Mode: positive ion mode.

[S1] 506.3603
m=60.081 h=84 C3H10N+
m=67.054 h=41 C5H7+
m=86.096 h=267 C5H12N+
m=95.086 h=49 C7H11+
m=104.107 h=999 C5H14NO+
m=125.000 h=183 C2H6O4P+
m=184.073 h=106 C5H15NO4P+
m=506.360 h=333 precursor
-> Likely the lipid LPC O-18:2 (C26H52NO6P, [M+H]+). Confidence 0.76. It comes off at 7.5 min.

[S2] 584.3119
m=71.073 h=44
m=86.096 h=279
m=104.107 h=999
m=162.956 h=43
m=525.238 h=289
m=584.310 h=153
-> Precursor loses C3H9N to 525.238. Low-mass fragments fit 104.107 C5H14NO+, 86.096 C5H12N+. It comes off at 7.5 min.

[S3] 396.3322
m=57.070 h=324 C4H9+
m=71.086 h=300 C5H11+
m=73.065 h=71 C4H9O+
m=85.101 h=323 C6H13+
m=89.060 h=999 C4H9O2+
m=133.086 h=462 C6H13O3+
m=177.112 h=119 C8H17O4+
m=229.216 h=94
m=239.149 h=231 C10H23O6+
m=379.305 h=580 C20H43O6+ (loss of NH3)
-> [M+NH4]+ of C20H42O6; a weak lead is 2-[2-[2-[2-(2-decoxyethoxy)ethoxy]ethoxy]ethoxy]ethanol, CCCCCCCCCCOCCOCCOCCOCCOCCO or something close to it. Class: Organooxygen compounds. Confidence 0.52. It comes off at 7.6 min.
Candidates for C20H42O6 [M+NH4]+, with the chance of each: 2-[2-[2-[2-(2-decoxyethoxy)ethoxy]ethoxy]ethoxy]ethanol, CCCCCCCCCCOCCOCCOCCOCCOCCO 52%; CCCCC(C)CCCCOCCOCCOCCOCCOCCO 6%; CCCCCCC(C)CCOCCOCCOCCOCCOCCO 5%; CC(C)CCCCCCCOCCOCCOCCOCCOCCO 4%; CCCCCC(C)CCCOCCOCCOCCOCCOCCO 4%; none of these 29%

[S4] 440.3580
m=57.070 h=315 C4H9+
m=71.086 h=285 C5H11+
m=85.028 h=93 C4H5O2+
m=85.101 h=256 C6H13+
m=89.060 h=999 C4H9O2+
m=133.086 h=393 C6H13O3+
m=177.112 h=144 C8H17O4+
m=229.216 h=99 C14H29O2+
m=283.174 h=103 C12H27O7+
m=423.330 h=355 C22H47O7+ (loss of NH3)
-> [M+NH4]+ of C22H46O7; a weak lead is CCCCCCCCCCOCCOCCOCCOCCOCCOCCO or something close to it. Class: Organooxygen compounds. Confidence 0.64. It comes off at 7.6 min.
Candidates for C22H46O7 [M+NH4]+, with the chance of each: CCCCCCCCCCOCCOCCOCCOCCOCCOCCO 64%; CC(C)CCCCCCCOCCOCCOCCOCCOCCOCCO 6%; none of these 30%

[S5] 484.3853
m=57.070 h=312 C4H9+
m=71.086 h=255 C5H11+
m=85.101 h=270 C6H13+
m=89.060 h=999 C4H9O2+
m=133.086 h=460 C6H13O3+
m=177.112 h=149 C8H17O4+
m=229.216 h=99 C14H29O2+
m=273.241 h=63
m=327.201 h=96 C14H31O8+
m=467.358 h=224 C24H51O8+ (loss of NH3)
-> [M+NH4]+ of C24H50O8; a weak lead is CCCCCCCCCCOCCOCCOCCOCCOCCOCCOCCO or something close to it. Class: Organooxygen compounds. Confidence 0.68. It comes off at 7.6 min.
Candidates for C24H50O8 [M+NH4]+, with the chance of each: CCCCCCCCCCOCCOCCOCCOCCOCCOCCOCCO 68%; none of these 32%

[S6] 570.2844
m=60.081 h=184 C3H10N+
m=79.054 h=129 C6H7+
m=86.096 h=612 C5H12N+
m=88.039 h=246 C3H6NO2+
m=91.054 h=139 C7H7+
m=98.984 h=164 H4O4P+
m=104.107 h=996 C5H14NO+
m=125.000 h=286 C2H6O4P+
m=184.073 h=999 C5H15NO4P+
m=385.273 h=167
-> A weak lead: LPS 22:6, C28H44NO9P, [M+H]+. This scan alone may not settle the call. Confidence 0.58. It comes off at 7.6 min.

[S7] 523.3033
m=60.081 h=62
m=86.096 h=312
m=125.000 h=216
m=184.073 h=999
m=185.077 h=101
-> Low-mass fragments fit 86.096 C5H12N+, 60.081 C3H10N+. It comes off at 7.6 min.

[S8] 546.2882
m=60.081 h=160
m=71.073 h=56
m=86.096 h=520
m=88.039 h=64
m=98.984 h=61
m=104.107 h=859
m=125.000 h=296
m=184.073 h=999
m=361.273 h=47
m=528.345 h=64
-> Low-mass fragments fit 104.107 C5H14NO+, 88.039 C3H6NO2+, 86.096 C5H12N+, 60.081 C3H10N+. Formula candidates: C24H45NNaO11+, score 0.20. It comes off at 7.7 min.

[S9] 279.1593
m=57.070 h=49 C4H9+
m=149.023 h=999 C8H5O3+
m=201.047 h=104
m=219.057 h=163
-> [M+H]+ of C16H22O4; probably Dibutyl phthalate, CCCCOC(=O)c1ccccc1C(=O)OCCCC or a near isomer. Class: Benzene and substituted derivatives. Confidence 0.82. It comes off at 7.7 min.
Candidates for C16H22O4 [M+H]+, with the chance of each: Dibutyl phthalate, CCCCOC(=O)c1ccccc1C(=O)OCCCC 82%; Diisobutyl phthalate, CC(C)COC(=O)c1ccccc1C(=O)OCC(C)C 6%; none of these 12%

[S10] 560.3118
m=86.096 h=239 C5H12N+
m=104.107 h=999 C5H14NO+
m=501.238 h=279 C23H43KO7P+ (loss of C3H9N)
m=560.311 h=187 precursor
-> Likely the lipid LPC 18:1 (C26H52NO7P, [M+K]+). Confidence 0.89. It comes off at 7.7 min.

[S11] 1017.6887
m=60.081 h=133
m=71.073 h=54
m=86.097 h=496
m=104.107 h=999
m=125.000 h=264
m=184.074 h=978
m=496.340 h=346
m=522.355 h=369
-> Low-mass fragments fit 104.107 C5H14NO+, 86.097 C5H12N+, 60.081 C3H10N+. It comes off at 7.7 min.

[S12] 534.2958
m=60.081 h=42 C3H10N+
m=86.096 h=226 C5H12N+
m=104.107 h=999 C5H14NO+
m=475.222 h=237 C21H41KO7P+ (loss of C3H9N)
m=534.295 h=179 precursor
-> Likely the lipid LPC 16:0 (C24H50NO7P, [M+K]+). Confidence 0.83. It comes off at 7.7 min.

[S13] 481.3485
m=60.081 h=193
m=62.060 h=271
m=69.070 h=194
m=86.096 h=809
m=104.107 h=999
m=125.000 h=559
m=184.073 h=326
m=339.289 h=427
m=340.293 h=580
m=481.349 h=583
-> Likely the lipid LPC O-16:1 (C24H50NO6P, [M+H]+). What was isolated is the M+1 isotope of that ion. Confidence 0.72. It comes off at 7.7 min.

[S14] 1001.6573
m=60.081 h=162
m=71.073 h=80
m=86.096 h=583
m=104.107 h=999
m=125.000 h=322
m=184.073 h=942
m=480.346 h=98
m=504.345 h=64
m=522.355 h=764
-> Low-mass fragments fit 104.107 C5H14NO+, 86.096 C5H12N+, 60.081 C3H10N+. It comes off at 7.7 min.

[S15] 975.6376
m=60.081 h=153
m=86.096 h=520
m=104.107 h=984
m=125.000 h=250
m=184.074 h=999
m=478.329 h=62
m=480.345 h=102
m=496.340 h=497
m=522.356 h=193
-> Low-mass fragments fit 104.107 C5H14NO+, 86.096 C5H12N+, 60.081 C3H10N+. It comes off at 7.7 min.

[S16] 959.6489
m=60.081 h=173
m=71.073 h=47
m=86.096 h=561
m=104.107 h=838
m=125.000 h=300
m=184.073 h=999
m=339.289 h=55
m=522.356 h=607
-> Low-mass fragments fit 104.107 C5H14NO+, 86.096 C5H12N+, 60.081 C3H10N+. It comes off at 7.8 min.

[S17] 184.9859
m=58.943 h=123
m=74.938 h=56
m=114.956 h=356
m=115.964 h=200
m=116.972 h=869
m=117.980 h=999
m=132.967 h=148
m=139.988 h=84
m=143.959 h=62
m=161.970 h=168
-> Reads as inorganic or metal-containing ion. Confidence 0.80. It comes off at 7.8 min.

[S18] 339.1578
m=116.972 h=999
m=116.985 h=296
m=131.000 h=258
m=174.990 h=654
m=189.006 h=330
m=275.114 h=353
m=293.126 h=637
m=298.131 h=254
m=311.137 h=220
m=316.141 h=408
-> Unknown. It comes off at 7.8 min.

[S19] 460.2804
m=81.070 h=79 C6H9+
m=95.086 h=69 C7H11+
m=107.085 h=62 C8H11+
m=119.086 h=79 C9H11+
m=149.096 h=91 C10H13O+
m=165.091 h=69 C10H13O2+
m=176.993 h=185 C3H7NaO5P+
m=399.225 h=92 C19H37NaO5P+ (loss of C2H7NO)
m=417.237 h=999 C19H39NaO6P+ (loss of C2H5N)
m=460.279 h=352 precursor
-> Ion C21H44NNaO6P+, likely [M+Na]+ of C21H44NO6P; structure open. Confidence 0.99. It comes off at 7.8 min.

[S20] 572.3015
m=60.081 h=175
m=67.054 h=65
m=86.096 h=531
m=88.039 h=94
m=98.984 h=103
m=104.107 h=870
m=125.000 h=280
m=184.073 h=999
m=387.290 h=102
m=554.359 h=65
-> Low-mass fragments fit 104.107 C5H14NO+, 88.039 C3H6NO2+, 86.096 C5H12N+, 67.054 C5H7+, 60.081 C3H10N+. Formula candidates: C28H47NO9P+, score 0.09. It comes off at 7.9 min.

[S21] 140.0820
m=57.045 h=155 C2H5N2+ (loss of C4H5NO)
m=57.935 h=111
m=58.029 h=382 C2H4NO+ (loss of C4H6N2)
m=58.065 h=254 C3H8N+ (loss of C3H2N2O)
m=71.060 h=149 C3H7N2+ (loss of C3H3NO)
m=83.060 h=92 C4H7N2+ (loss of C2H3NO)
m=98.071 h=999 C4H8N3+ (loss of C2H2O)
m=99.055 h=142 C4H7N2O+ (loss of C2H3N)
m=116.972 h=453
m=122.071 h=285 C6H8N3+ (loss of H2O)
-> Ion C6H10N3O+, likely [M+H]+ of C6H9N3O; structure open. Confidence 0.84. It comes off at 7.9 min.

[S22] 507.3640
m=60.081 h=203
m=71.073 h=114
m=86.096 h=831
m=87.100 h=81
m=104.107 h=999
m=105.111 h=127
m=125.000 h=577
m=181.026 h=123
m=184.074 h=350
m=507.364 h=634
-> Likely the lipid LPC O-18:2 (C26H52NO6P, [M+H]+). What was isolated is the M+1 isotope of that ion. Confidence 0.84. It comes off at 7.9 min.

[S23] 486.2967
m=57.070 h=61 C4H9+
m=104.107 h=47 C5H14NO+
m=120.966 h=69
m=176.992 h=160 C3H7NaO5P+
m=314.276 h=57
m=337.272 h=77 C19H38NaO3+
m=423.045 h=68
m=425.242 h=102 C21H39NaO5P+ (loss of C2H7NO)
m=443.253 h=999 C21H41NaO6P+ (loss of C2H5N)
m=486.296 h=348 precursor
-> Likely the lipid LPE O-18:2 (C23H46NO6P, [M+Na]+). Confidence 0.83. It comes off at 7.9 min.

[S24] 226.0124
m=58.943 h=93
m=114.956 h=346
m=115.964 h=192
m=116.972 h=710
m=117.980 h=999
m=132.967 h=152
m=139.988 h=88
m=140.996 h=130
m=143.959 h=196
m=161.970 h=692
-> Reads as inorganic or metal-containing ion. Confidence 0.80. It comes off at 8.0 min.

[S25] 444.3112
m=67.054 h=118 C5H7+
m=81.070 h=124 C6H9+
m=91.054 h=187 C7H7+
m=119.049 h=183 C8H7O+
m=123.044 h=210 C7H7O2+
m=136.076 h=999 C8H10NO+
m=147.044 h=108 C9H7O2+
m=165.055 h=432 C9H9O3+
m=165.091 h=247 C10H13O2+
m=182.081 h=808 C9H12NO3+
-> A weak lead: FA 18:2 amide of tyrosine, C27H41NO4, [M+H]+. Confidence 0.58. It comes off at 8.0 min.

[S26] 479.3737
m=67.054 h=80 C5H7+
m=69.070 h=83 C5H9+
m=81.070 h=205 C6H9+
m=95.085 h=135 C7H11+
m=109.101 h=129 C8H13+
m=137.096 h=87 C9H13O+
m=149.096 h=115 C10H13O+
m=163.112 h=97 C11H15O+
m=165.091 h=999 C10H13O2+
m=443.351 h=261 C29H47O3+ (loss of 2 H2O)
-> [M+H]+ of C29H50O5; a weak lead is Cc1c(C)c2c(c(C)c1O)CCC(C)(CCCC(C)CCCC(C)(O)CCC(O)C(C)(C)O)O2 or something close to it. Class: Prenol lipids. Confidence 0.51. It comes off at 8.0 min.
Candidates for C29H50O5 [M+H]+, with the chance of each: Cc1c(C)c2c(c(C)c1O)CCC(C)(CCCC(C)CCCC(C)(O)CCC(O)C(C)(C)O)O2 12%; CCC(O)C(O)CCC(C)(O)CCCC(C)CCCC1(C)CCc2c(C)c(O)c(C)c(C)c2O1 6%; Cc1c(C)c2c(c(C)c1O)CCC(C)(CCCC(CO)CCCC(CO)CCCC(C)CO)O2 4%; none of these 78%

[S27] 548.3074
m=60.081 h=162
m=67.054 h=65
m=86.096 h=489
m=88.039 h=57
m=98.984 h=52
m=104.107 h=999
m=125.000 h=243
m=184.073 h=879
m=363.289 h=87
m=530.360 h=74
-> Low-mass fragments fit 104.107 C5H14NO+, 88.039 C3H6NO2+, 86.096 C5H12N+, 67.054 C5H7+, 60.081 C3H10N+. It comes off at 8.0 min.

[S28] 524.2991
m=55.055 h=164 C4H7+
m=69.070 h=217 C5H9+
m=81.070 h=279 C6H9+
m=86.096 h=298 C5H12N+
m=95.086 h=208 C7H11+
m=125.000 h=223 C2H6O4P+
m=165.091 h=927 C10H13O2+
m=184.073 h=999 C5H15NO4P+
m=339.289 h=773 C21H39O3+
m=443.352 h=657
-> Ion C24H47NO9P+, likely [M+H]+ of C24H46NO9P; structure open. Class: Glycerophospholipids. Confidence 0.90. It comes off at 8.0 min.

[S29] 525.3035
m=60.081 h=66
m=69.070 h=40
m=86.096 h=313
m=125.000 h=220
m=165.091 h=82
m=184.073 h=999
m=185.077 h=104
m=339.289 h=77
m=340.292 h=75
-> A weak lead: LPS 18:1, C24H46NO9P, [M+H]+. What was isolated is the M+1 isotope of that ion. Confidence 0.61. It comes off at 8.1 min.

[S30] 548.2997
m=67.054 h=211 C5H7+
m=81.070 h=206 C6H9+
m=86.096 h=492 C5H12N+
m=88.039 h=392 C3H6NO2+
m=95.086 h=189 C7H11+
m=98.984 h=244 H4O4P+
m=104.107 h=999 C5H14NO+
m=125.000 h=225 C2H6O4P+
m=184.074 h=844 C5H15NO4P+
m=363.289 h=489 C23H39O3+
-> A weak lead: LPS 20:3, C26H46NO9P, [M+H]+. Confidence 0.52. It comes off at 8.1 min.

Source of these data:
Organism: Mus musculus
Mass spectrometer: Q Exactive
Study: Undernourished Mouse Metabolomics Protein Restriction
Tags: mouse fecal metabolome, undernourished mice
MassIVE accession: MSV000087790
